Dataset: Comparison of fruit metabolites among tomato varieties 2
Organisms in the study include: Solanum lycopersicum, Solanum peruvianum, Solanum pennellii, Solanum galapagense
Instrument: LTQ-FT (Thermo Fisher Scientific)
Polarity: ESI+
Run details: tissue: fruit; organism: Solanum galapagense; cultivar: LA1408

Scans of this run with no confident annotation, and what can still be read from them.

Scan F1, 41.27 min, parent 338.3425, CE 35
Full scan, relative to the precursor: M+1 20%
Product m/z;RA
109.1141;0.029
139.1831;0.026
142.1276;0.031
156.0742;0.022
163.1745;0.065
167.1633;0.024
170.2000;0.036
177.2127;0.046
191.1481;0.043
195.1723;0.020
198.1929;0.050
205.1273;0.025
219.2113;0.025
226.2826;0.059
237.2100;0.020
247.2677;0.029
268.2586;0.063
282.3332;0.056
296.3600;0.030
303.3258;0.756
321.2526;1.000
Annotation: The ion is C22H44NO+. A better scan would help confirm this. Much of the strong signal is not assigned to this ion.

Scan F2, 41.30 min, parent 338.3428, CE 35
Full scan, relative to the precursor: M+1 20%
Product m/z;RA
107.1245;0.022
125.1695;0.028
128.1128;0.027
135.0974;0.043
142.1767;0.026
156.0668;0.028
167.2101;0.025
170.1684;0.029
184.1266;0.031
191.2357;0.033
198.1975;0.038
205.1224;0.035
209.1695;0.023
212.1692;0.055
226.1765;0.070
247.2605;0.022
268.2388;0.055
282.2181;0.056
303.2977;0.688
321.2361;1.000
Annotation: The ion is C22H44NO+. A better scan would help confirm this. Much of the strong signal is not assigned to this ion.

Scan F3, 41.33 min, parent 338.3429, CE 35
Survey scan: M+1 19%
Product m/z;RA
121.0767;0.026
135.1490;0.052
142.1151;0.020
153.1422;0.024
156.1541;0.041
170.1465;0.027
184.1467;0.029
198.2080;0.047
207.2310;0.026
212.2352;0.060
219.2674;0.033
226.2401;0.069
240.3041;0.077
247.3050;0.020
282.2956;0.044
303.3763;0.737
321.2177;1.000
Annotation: The ion is C22H44NO+. A better scan would help confirm this. Much of the strong signal is not assigned to this ion.

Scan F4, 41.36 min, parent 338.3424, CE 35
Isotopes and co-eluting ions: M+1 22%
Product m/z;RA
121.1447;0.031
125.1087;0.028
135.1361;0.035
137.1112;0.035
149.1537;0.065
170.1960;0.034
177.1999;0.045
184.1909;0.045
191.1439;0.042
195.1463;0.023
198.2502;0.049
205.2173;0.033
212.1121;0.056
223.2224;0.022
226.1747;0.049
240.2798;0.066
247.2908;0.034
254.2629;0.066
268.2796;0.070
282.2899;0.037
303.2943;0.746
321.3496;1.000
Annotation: The ion is C22H44NO+. A better scan would help confirm this. Much of the strong signal is not assigned to this ion.

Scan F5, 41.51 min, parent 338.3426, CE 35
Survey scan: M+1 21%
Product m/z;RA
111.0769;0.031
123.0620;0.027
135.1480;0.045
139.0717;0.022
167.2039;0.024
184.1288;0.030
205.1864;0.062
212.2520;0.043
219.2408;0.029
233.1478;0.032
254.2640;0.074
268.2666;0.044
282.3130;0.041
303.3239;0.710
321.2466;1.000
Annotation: The ion is C22H44NO+. A better scan would help confirm this. Much of the strong signal is not assigned to this ion.

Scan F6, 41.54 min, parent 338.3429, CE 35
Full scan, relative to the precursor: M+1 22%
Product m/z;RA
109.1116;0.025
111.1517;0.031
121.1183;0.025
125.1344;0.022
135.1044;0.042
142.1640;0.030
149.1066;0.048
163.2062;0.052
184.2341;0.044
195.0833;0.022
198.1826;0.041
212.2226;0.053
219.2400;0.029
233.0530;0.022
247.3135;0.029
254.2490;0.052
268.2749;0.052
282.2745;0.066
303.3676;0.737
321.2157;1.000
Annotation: The ion is C22H44NO+. A better scan would help confirm this. Much of the strong signal is not assigned to this ion.

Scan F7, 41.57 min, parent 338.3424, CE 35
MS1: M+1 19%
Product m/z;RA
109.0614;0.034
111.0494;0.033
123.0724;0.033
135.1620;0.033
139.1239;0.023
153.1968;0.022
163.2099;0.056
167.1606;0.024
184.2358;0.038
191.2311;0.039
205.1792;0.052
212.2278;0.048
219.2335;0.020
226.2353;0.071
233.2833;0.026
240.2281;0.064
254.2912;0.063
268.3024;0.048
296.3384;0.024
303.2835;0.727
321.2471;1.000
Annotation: The ion is C22H44NO+. A better scan would help confirm this. Much of the strong signal is not assigned to this ion.

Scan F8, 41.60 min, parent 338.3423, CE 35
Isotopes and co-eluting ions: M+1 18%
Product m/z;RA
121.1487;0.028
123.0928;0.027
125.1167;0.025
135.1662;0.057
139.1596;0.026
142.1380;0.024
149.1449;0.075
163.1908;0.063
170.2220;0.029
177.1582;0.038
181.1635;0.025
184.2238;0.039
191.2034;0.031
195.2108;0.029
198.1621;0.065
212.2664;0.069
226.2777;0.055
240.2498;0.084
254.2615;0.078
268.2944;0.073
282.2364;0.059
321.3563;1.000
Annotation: The ion is C22H44NO+. A better scan would help confirm this. Much of the strong signal is not assigned to this ion.

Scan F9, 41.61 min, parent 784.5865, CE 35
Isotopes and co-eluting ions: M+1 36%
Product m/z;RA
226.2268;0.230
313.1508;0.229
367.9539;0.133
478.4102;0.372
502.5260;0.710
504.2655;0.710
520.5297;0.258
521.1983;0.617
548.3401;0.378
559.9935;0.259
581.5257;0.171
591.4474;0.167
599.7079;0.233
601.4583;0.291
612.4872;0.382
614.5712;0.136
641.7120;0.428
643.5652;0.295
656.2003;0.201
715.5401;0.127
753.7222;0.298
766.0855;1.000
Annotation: Ion formula probably C44H83NO8P+. Much of the strong signal is not assigned to this ion.

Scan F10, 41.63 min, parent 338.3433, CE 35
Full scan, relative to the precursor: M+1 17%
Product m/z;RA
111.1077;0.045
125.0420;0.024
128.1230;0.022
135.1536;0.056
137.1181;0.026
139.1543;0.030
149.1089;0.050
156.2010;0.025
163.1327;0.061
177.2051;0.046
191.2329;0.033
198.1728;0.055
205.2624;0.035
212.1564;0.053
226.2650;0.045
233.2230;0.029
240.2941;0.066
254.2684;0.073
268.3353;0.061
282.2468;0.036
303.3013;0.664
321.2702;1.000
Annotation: The ion is C22H44NO+. A better scan would help confirm this. Much of the strong signal is not assigned to this ion.

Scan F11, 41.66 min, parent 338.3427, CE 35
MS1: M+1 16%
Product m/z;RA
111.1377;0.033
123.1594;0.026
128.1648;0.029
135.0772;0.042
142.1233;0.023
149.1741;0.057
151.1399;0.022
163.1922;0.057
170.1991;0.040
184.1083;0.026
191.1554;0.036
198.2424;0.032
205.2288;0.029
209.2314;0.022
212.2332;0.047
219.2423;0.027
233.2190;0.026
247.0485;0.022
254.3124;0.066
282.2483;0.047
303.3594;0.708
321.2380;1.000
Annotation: The ion is C22H44NO+. A better scan would help confirm this. Much of the strong signal is not assigned to this ion.

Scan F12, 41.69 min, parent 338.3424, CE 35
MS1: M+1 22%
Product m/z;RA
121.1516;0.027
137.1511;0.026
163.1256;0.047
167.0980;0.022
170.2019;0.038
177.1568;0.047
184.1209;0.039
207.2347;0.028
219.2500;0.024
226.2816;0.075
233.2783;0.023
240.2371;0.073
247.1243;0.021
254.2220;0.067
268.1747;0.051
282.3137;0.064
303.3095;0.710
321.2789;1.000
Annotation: The ion is C22H44NO+. A better scan would help confirm this. Much of the strong signal is not assigned to this ion.

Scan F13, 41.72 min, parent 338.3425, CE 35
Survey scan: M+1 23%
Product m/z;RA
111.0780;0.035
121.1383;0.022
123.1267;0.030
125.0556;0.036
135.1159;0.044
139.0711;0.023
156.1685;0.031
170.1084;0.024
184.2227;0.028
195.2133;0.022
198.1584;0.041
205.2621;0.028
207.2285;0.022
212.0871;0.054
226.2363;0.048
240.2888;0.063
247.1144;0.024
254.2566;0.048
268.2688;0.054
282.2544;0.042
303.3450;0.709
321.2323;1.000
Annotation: The ion is C22H44NO+. A better scan would help confirm this. Much of the strong signal is not assigned to this ion.

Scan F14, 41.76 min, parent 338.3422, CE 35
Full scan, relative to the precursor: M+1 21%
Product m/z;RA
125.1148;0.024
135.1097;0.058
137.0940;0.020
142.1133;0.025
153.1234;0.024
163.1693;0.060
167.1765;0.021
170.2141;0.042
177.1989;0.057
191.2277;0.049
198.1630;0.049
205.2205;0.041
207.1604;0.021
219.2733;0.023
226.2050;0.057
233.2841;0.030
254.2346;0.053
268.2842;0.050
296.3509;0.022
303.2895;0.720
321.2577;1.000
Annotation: The ion is C22H44NO+. A better scan would help confirm this. Much of the strong signal is not assigned to this ion.

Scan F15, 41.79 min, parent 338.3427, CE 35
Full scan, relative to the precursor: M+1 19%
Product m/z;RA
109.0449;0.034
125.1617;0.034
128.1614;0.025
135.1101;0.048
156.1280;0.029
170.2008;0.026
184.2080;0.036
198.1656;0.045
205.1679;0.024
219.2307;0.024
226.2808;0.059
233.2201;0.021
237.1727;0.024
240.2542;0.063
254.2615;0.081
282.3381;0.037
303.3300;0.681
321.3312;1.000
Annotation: The ion is C22H44NO+. A better scan would help confirm this. Much of the strong signal is not assigned to this ion.

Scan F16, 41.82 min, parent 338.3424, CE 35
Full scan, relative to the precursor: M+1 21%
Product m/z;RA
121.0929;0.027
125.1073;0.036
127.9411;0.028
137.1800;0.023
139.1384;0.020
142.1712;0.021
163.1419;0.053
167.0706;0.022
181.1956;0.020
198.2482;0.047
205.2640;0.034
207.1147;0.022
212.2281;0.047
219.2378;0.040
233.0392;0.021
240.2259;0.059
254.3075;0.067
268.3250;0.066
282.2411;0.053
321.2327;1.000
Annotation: The ion is C22H44NO+. A better scan would help confirm this. Much of the strong signal is not assigned to this ion.

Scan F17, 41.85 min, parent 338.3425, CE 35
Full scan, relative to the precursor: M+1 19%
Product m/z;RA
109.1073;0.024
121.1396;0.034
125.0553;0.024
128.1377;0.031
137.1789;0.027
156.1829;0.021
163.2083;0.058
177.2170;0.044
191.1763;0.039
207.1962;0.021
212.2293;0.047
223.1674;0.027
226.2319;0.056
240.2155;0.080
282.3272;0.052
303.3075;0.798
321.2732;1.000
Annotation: The ion is C22H44NO+. A better scan would help confirm this. Much of the strong signal is not assigned to this ion.

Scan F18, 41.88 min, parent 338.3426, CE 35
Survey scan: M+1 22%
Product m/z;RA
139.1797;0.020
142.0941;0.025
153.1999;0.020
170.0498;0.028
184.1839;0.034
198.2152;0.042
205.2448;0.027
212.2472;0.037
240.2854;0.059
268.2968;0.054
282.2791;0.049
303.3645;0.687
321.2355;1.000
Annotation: The ion is C22H44NO+. A better scan would help confirm this. Much of the strong signal is not assigned to this ion.

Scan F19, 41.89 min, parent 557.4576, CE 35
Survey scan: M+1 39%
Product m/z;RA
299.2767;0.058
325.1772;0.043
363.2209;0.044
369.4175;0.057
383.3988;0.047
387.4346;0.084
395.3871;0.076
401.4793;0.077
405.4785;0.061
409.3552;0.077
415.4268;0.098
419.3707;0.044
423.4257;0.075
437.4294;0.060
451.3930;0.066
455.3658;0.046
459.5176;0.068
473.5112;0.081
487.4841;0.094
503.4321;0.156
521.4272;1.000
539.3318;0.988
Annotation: Ion formula probably C36H61O4+. Much of the strong signal is not assigned to this ion.

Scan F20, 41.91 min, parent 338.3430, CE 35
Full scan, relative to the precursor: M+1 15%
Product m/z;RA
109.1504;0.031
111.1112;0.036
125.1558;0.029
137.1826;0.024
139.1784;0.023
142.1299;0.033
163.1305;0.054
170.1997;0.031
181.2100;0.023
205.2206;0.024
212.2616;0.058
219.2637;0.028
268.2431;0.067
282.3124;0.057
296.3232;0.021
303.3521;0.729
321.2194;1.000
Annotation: The ion is C22H44NO+. A better scan would help confirm this. Much of the strong signal is not assigned to this ion.

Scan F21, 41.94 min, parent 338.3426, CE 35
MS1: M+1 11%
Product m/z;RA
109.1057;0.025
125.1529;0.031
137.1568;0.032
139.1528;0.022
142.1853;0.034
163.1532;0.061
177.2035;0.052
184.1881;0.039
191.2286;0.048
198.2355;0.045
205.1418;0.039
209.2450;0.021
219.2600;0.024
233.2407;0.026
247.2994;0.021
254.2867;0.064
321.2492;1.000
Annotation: The ion is C22H44NO+. A better scan would help confirm this. Much of the strong signal is not assigned to this ion.

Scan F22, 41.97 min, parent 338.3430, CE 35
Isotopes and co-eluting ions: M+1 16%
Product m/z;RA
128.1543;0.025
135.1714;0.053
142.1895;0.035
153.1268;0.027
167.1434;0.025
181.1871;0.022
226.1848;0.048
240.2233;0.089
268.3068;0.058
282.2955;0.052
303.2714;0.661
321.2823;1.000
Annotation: The ion is C22H44NO+. A better scan would help confirm this. Much of the strong signal is not assigned to this ion.
